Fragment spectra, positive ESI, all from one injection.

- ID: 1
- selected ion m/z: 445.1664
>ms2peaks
126.020:413 "C2H8NO3S+",
146.060:84 "C9H8NO+",
149.130:101 "C11H17+",
166.158:207 "C11H20N+",
185.089:84 "C8H13N2O3+",
212.163:189 "C12H22NO2+",
215.138:751 "C10H19N2O3+",
216.142:143,
238.180:122 "C14H24NO2+",
256.185:101,
274.143:291 "C13H24NO3S+",
302.139:999 "C14H24NO4S+",
303.147:250,
320.148:205 "C14H26NO5S+"
Annotation: Ion C16H33N2O8S2+, likely [M+H]+ of C16H32N2O8S2; structure open. This scan alone may not settle the call. Confidence 0.86. It comes off at 3.0 min.
Ranked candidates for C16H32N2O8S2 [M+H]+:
O=C(CCCCCCCCCCC(=O)NCCS(=O)(=O)O)NCCS(=O)(=O)O (in silico): 16%
none of these: 84%

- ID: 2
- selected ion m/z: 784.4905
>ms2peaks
131.067:63,
133.084:999 "C6H13O3+",
134.090:90,
175.096:136 "C8H15O4+",
177.111:579 "C8H17O4+",
178.113:64,
215.139:142,
221.136:176 "C10H21O5+",
265.159:71 "C19H21O+",
269.112:64,
309.190:65 "C14H29O7+",
340.149:58,
767.466:111,
784.495:161
Annotation: [M+NH4]+ of C34H70O18; probably HO-PEG17-OH, OCCOCCOCCOCCOCCOCCOCCOCCOCCOCCOCCOCCOCCOCCOCCOCCOCCO or a near isomer. Class: Organooxygen compounds. Confidence 0.73. It comes off at 3.5 min.
Ranked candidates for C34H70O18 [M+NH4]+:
HO-PEG17-OH, OCCOCCOCCOCCOCCOCCOCCOCCOCCOCCOCCOCCOCCOCCOCCOCCOCCO: 34%
none of these: 66%

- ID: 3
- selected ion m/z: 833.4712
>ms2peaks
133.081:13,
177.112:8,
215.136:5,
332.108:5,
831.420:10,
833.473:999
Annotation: Ion formula probably C36H74NaO19+. Another ion of the same compound would help confirm this. It comes off at 3.6 min.

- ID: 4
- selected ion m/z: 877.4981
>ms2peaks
133.084:32 "C6H13O3+",
169.098:39,
177.106:37,
183.054:29,
215.139:92,
229.151:28,
282.178:32,
346.178:29,
376.169:54,
397.208:167,
398.210:26,
417.212:28,
611.347:30,
877.499:999 "precursor"
Annotation: Ion C38H78NaO20+, likely [M+Na]+ of C38H78O20; structure open. Class: Organooxygen compounds. Another ion of the same compound would help confirm this. Confidence 0.80. It comes off at 3.6 min.

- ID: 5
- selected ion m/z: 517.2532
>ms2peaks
144.101:54 "C7H14NO2+",
148.002:999,
149.003:44,
248.161:225,
332.182:92,
333.164:302,
334.168:57,
356.149:287 "C15H27NNaO5S+",
357.150:55,
388.175:112,
458.180:248 "C19H33NNaO8S+ (C3H9N lost)",
459.178:66,
517.254:314 "precursor"
Annotation: Ion C22H42N2NaO8S+, likely [M+Na]+ of C22H42N2O8S; structure open. Another ion of the same compound would help confirm this. Confidence 0.77. It comes off at 3.7 min.

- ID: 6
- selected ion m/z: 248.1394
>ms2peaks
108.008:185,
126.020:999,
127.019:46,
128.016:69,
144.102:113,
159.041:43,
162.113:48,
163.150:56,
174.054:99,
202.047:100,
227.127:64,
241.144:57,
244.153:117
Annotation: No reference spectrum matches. Candidate ion formulas, none certain: C13H18N3O2+ (51% of fragment height). It comes off at 3.7 min.

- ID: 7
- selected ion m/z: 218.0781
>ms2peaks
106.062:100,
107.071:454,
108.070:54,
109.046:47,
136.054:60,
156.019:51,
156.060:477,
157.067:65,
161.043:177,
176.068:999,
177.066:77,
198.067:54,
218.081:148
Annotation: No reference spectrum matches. Candidate ion formulas, none certain: C10H11F3NO+ (67% of fragment height). Mass differences fit C2H2O to 176.068. It comes off at 4.1 min.

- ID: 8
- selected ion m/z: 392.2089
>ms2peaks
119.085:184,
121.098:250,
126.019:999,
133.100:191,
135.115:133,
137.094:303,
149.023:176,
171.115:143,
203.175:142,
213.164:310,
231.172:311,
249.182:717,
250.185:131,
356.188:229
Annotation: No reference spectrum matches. Candidate ion formulas, none certain: C20H31N3O3P+ (91% of fragment height). Mass differences fit 2 H2O to 356.188. Low-mass fragments fit 133.100 C10H13+, 119.085 C9H11+. It comes off at 4.4 min.

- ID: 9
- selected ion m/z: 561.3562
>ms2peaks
126.019:212 "C5H4NO3+",
145.100:85 "C11H13+",
159.114:51 "C12H15+",
213.162:61 "C16H21+",
227.179:71 "C17H23+",
236.095:93,
241.193:71 "C18H25+",
255.173:48 "C18H23O+",
365.283:178,
366.287:67,
490.296:999 "C28H44NO4S+ (H9NO3 lost)",
491.301:322,
492.304:106,
508.307:128 "C28H46NO5S+ (2 H2O + NH3 lost)"
Annotation: Ion C28H53N2O7S+, likely [M+NH4]+ of C28H49NO7S; structure open. Class: Steroids and steroid derivatives. Confidence 0.80. It comes off at 4.7 min.
Ranked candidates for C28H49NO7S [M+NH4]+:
CCC1C(O)C2C3CCC(C(C)CCC(=O)NCCS(=O)(=O)O)C3(C)CC(O)C2C2(C)CCC(O)CC12: 19%
CC(CC(C)C1CCC2C3C(O)C(C)C4CC(O)CCC4(C)C3CC(O)C12C)C(=O)NCCS(=O)(=O)O: 12%
CC12CCC(O)CC1CC(O)C1C2CC(O)C2(C)C1CCC2(C)C(C)(C)CCC(=O)NCCS(=O)(=O)O: 6%
CC(CCCCC(=O)NCCS(=O)(=O)O)C1CCC2C3C(O)CC4CC(O)CCC4(C)C3CC(O)C12C (in silico): 6%
none of these: 57%

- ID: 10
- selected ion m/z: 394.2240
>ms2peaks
108.009:162 "C2H6NO2S+",
126.020:999 "C2H8NO3S+",
138.126:156 "C9H16N+",
149.131:187 "C11H17+",
197.153:203 "C12H21O2+",
205.195:194 "C15H25+",
222.215:277,
268.227:326 "C16H30NO2+",
294.247:154,
312.251:163 "C18H34NO3+ (H2O3S lost)",
330.208:384 "C17H32NO3S+ (CH2O2 + H2O lost)",
358.203:695 "C18H32NO4S+ (2 H2O lost)",
359.205:142,
394.227:239 "precursor"
Annotation: Ion formula probably C18H36NO6S+. Confidence 0.80. It comes off at 4.7 min.
Ranked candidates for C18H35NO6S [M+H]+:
O=C(CCCCCCCCO)CCCCCCC(=O)NCCS(=O)(=O)O (in silico): 5%
O=C(CCCCCCO)CCCCCCCCC(=O)NCCS(=O)(=O)O (in silico): 5%
O=C(O)CCCCCCCCCCCCCCC(=O)NCCS(=O)(=O)O (in silico): 4%
CCCCCCCCCC(=O)OCCCCCC(=O)NCCS(=O)(=O)O (in silico): 4%
none of these: 82%

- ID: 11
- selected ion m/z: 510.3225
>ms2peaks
107.084:254 "C8H11+",
121.099:289 "C9H13+",
126.020:999 "C2H8NO3S+",
133.100:259 "C10H13+",
145.097:366,
161.133:328,
175.146:572 "C13H19+",
201.163:711 "C15H21+",
215.175:541,
236.095:325 "C9H18NO4S+",
243.209:298 "C18H27+",
367.297:447,
454.338:246,
492.313:554 "C28H46NO4S+ (H2O lost)"
Annotation: [M+H-H2O]+ of C28H49NO6S; a weak lead is CC(CCCCC(=O)NCCS(=O)(=O)O)C1CCC2C3C(O)CC4CC(O)CCC4(C)C3CCC12C or something close to it. Class: Steroids and steroid derivatives. Confidence 0.51. It comes off at 5.2 min.
Ranked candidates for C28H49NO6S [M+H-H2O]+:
CC(CCCCC(=O)NCCS(=O)(=O)O)C1CCC2C3C(O)CC4CC(O)CCC4(C)C3CCC12C: 22%
CCC(CC(C)C1CCC2C3C(O)CC4CC(O)CCC4(C)C3CCC12C)C(=O)NCCS(=O)(=O)O (in silico): 8%
Tauro-Obeticholic acid, CCC1C(O)C2C3CCC(C(C)CCC(=O)NCCS(=O)(=O)O)C3(C)CCC2C2(C)CCC(O)CC12: 5%
none of these: 65%

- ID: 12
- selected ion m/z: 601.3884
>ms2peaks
126.020:262 "C2H8NO3S+",
145.097:78 "C6H13N2O2+",
185.131:78 "C14H17+",
187.148:66,
199.145:70 "C15H19+",
213.165:90 "C13H25S+",
227.175:107 "C12H23N2O2+",
253.191:326,
309.249:70 "C18H33N2O2+",
405.312:142,
530.327:999 "C31H48NO4S+ (H9NO3 lost)",
531.331:428,
532.333:109,
548.333:108 "C31H50NO5S+ (2 H2O + NH3 lost)"
Annotation: Ion formula probably C31H57N2O7S+. Another ion of the same compound would help confirm this. Confidence 0.78. It comes off at 5.3 min.

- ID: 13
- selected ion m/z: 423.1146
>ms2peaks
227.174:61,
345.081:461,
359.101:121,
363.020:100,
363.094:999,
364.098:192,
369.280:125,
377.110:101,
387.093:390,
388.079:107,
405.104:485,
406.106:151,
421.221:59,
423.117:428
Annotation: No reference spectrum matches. Candidate ion formulas, none certain: C18H23N4O4S2+ (78% of fragment height). Mass differences fit H2O to 405.104, 2 H2O to 387.093, CH2O2 to 377.110, C2H4O2 to 363.094. It comes off at 5.6 min.

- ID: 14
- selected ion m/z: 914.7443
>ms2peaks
395.329:831 "C28H43O+",
396.332:267,
413.338:999 "C28H45O2+",
414.343:329,
415.348:52,
431.350:72 "C28H47O3+",
466.386:693 "C28H52NO4+",
467.391:199,
471.342:456 "C30H47O4+"
Annotation: Ion formula probably C56H100NO8+. Class: Steroids and steroid derivatives. Another ion of the same compound would help confirm this. Confidence 0.88. It comes off at 6.2 min.

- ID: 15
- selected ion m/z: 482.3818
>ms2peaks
145.098:167,
147.122:69,
159.116:110 "C12H15+",
173.124:71,
184.074:80 "C12H10NO+",
213.164:208 "C16H21+",
227.175:89,
254.201:76,
255.206:141,
310.302:80,
379.295:91 "C27H39O+",
411.323:999 "C28H43O2+ (H9NO3 lost)",
412.322:322 "C27H42NO2+ (CH10O3 lost)",
429.338:98
Annotation: Composition C28H52NO5+; not identified further. Class: Steroids and steroid derivatives. This scan alone may not settle the call. Confidence 0.95. It comes off at 6.5 min.

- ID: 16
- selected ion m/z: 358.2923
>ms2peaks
95.080:42,
102.053:290,
106.050:57 "C3H8NO3+",
109.098:68,
110.073:41,
120.063:999 "C4H10NO3+",
165.090:44 "C10H13O2+",
171.113:46,
294.273:65,
310.226:137,
311.228:76,
340.279:69 "C20H38NO3+ (H2O lost)",
356.228:119
Annotation: Ion formula probably C20H40NO4+. This scan alone may not settle the call. Confidence 0.81. It comes off at 6.6 min.

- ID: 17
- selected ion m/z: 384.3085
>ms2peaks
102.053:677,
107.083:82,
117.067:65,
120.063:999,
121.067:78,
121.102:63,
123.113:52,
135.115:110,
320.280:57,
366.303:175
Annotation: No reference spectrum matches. No formula scored well. Low-mass fragments fit 121.102 C9H13+, 120.063 C4H10NO3+. It comes off at 6.8 min.

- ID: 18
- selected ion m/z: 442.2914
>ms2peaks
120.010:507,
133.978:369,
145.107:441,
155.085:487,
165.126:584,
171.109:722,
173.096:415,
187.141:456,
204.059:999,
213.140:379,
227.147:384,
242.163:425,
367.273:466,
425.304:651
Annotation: Composition C25H41NNaO4+; not identified further. Another ion of the same compound would help confirm this. It comes off at 6.8 min.

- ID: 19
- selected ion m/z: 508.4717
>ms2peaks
224.235:160 "C15H30N+",
236.235:999 "C16H30N+",
237.241:130,
254.246:134 "C16H32NO+"
Annotation: Tentatively the lipid Cer 32:2;O2 (C32H61NO3, [M+H]+). Confidence 0.62. It comes off at 8.6 min.

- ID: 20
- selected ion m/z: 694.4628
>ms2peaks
158.967:68 "CH4O7P+",
184.072:125 "C5H15NO4P+",
200.950:68,
216.918:76,
226.951:205,
415.243:90 "C18H40O8P+",
558.483:999,
559.385:63 "C34H56O4P+",
559.438:133,
559.491:417 "C33H67O6+",
560.276:59,
560.487:85 "C32H66NO6+",
694.471:44
Annotation: Tentatively the lipid PS 29:0 (C35H68NO10P, [M+H]+). Confidence 0.56. It comes off at 9.0 min.

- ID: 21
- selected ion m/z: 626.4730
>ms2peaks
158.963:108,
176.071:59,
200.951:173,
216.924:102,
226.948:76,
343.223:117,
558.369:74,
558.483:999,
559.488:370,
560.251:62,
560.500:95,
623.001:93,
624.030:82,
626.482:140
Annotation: Ion formula probably C37H65NNaO5+. Another ion of the same compound would help confirm this. Confidence 0.50. It comes off at 9.0 min.

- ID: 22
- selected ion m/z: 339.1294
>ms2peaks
135.004:56,
264.044:43,
279.073:999 "C14H10F3N2O+ (C3H8O lost)",
280.077:233,
297.084:881 "C14H12F3N2O2+ (C3H6 lost)",
298.084:148
Annotation: Ion formula probably C17H18F3N2O2+. Confidence 0.65. It comes off at 9.8 min.
Ranked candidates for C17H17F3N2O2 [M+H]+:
Cc1c(Nc2ncccc2C(=O)OC(C)C)cccc1C(F)(F)F: 24%
none of these: 76%

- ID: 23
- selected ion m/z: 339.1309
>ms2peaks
134.998:163,
257.065:46,
259.059:67,
278.997:56,
279.072:999 "C14H10F3N2O+ (C3H8O lost)",
280.075:133,
297.014:45,
297.083:697 "C14H12F3N2O2+ (C3H6 lost)",
298.086:99
Annotation: Ion formula probably C17H18F3N2O2+. Confidence 0.65. It comes off at 11.9 min.
Ranked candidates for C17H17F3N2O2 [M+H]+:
Cc1c(Nc2ncccc2C(=O)OC(C)C)cccc1C(F)(F)F: 23%
none of these: 77%

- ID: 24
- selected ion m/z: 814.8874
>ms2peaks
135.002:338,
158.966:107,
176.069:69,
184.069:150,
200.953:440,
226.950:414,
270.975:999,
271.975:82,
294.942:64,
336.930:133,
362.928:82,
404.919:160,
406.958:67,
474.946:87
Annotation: Likely salt cluster ion: C12H21N2O22PNa7K2+. Confidence 0.52. It comes off at 12.0 min.

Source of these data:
Source given for the study: animalia
Mass spectrometer: maXis
Preparation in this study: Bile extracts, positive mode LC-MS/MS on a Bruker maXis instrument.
Material: bile
Method: positive mode LC-MS/MS, maXis
Dataset: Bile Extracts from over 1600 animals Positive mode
